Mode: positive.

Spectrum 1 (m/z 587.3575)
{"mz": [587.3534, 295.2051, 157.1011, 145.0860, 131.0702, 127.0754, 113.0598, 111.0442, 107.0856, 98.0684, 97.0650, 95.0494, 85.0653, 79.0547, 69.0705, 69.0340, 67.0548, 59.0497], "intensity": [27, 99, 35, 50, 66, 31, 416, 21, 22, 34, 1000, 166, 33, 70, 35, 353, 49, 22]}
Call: Small ions: 113.0598 C6H9O2+, 97.0650 C6H9O+, 95.0494 C6H7O+, 79.0547 C6H7+, 69.0340 C4H5O+. No confident formula. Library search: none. Elutes at 5.0 min.

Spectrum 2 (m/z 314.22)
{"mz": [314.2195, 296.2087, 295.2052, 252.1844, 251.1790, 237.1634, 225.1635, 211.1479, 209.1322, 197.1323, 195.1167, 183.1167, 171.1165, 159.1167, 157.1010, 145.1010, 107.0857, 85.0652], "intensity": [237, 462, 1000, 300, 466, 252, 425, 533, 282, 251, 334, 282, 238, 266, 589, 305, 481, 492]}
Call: Best ion formula, uncertain: C21H29O2+. The selected precursor is its M+1 isotope peak. Elutes at 5.0 min.

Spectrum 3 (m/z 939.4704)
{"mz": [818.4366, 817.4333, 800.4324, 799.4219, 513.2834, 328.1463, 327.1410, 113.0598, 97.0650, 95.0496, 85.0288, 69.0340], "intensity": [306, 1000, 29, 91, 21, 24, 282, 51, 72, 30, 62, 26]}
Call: Small ions: 113.0598 C6H9O2+, 97.0650 C6H9O+, 85.0288 C4H5O2+. No confident formula. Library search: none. Elutes at 5.0 min.

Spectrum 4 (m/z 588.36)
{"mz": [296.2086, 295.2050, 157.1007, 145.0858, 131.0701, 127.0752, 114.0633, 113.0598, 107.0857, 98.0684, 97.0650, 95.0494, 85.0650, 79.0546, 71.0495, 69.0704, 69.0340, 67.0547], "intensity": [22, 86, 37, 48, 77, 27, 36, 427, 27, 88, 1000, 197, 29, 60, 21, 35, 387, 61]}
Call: Best ion formula, uncertain: C34H51O8+. The selected precursor is its M+1 isotope peak. Elutes at 5.0 min.

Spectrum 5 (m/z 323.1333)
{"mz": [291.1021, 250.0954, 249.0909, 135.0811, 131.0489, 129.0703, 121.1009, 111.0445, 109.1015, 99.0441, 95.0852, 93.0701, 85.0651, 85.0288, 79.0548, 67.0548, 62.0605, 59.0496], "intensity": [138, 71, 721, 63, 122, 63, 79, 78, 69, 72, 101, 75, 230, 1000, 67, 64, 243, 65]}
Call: Small ions: 111.0445 C6H7O2+, 95.0852 C7H11+, 85.0651 C5H9O+, 85.0288 C4H5O2+, 62.0605 C2H8NO+. No confident formula. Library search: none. Elutes at 5.0 min.

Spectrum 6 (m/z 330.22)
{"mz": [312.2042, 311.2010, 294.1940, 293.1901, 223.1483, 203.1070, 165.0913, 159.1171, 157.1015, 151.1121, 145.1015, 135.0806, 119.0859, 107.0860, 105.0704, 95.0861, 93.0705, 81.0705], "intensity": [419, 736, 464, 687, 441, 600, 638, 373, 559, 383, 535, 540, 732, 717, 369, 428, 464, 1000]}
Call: Small ions: 157.1015 C12H13+, 119.0859 C9H11+, 107.0860 C8H11+, 93.0705 C7H9+, 81.0705 C6H9+. No confident formula. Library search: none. Elutes at 5.0 min.

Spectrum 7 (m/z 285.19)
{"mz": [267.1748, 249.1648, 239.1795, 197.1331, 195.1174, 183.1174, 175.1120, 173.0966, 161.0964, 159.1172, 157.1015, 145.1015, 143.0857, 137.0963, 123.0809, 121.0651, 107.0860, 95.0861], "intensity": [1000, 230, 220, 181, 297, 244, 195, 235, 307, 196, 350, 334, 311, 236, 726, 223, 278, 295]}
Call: Small ions: 137.0963 C9H13O+, 123.0809 C8H11O+, 107.0860 C8H11+, 95.0861 C7H11+. No confident formula. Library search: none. Elutes at 5.0 min.

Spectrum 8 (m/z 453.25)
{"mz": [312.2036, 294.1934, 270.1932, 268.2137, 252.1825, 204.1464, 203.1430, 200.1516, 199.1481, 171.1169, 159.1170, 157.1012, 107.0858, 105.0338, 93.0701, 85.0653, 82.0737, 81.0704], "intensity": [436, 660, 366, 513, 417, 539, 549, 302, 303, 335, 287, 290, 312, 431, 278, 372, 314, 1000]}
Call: Small ions: 171.1169 C13H15+, 157.1012 C12H13+, 107.0858 C8H11+, 85.0653 C5H9O+, 81.0704 C6H9+. No confident formula. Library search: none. Elutes at 5.1 min.

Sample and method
Species: Euphorbiaceae
Mass spectrometer: Q-Exactive Plus
Preparation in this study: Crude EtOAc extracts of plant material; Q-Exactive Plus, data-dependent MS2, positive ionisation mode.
Method: Q-Exactive Plus, ddMS2, positive mode
Setting: New Caledonia
Material: plant crude extract
Extract: ethyl acetate
Title: New Caledonian Euphorbiaceae part1
Accession: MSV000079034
